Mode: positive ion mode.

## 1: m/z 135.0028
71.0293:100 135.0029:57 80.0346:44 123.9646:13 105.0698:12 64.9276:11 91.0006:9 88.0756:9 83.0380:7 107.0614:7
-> Likely inorganic or metal-containing ion. This scan alone may not settle the call. Estimated probability 0.78. Elutes at 490 s.

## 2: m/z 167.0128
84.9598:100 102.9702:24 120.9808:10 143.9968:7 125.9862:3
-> Likely inorganic or metal-containing ion. Estimated probability 0.80. Elutes at 491 s.

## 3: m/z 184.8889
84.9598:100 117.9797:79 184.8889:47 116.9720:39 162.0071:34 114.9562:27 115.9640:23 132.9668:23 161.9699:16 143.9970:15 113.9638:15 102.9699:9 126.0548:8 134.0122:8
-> No annotation. Elutes at 493 s.

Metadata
Instrument: Q Exactive
Study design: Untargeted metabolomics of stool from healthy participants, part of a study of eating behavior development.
Sample: method: C18 RP-UHPLC, Q Exactive, positive mode; run type: blank
Project: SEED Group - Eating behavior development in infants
Tags: Metabolomics
MassIVE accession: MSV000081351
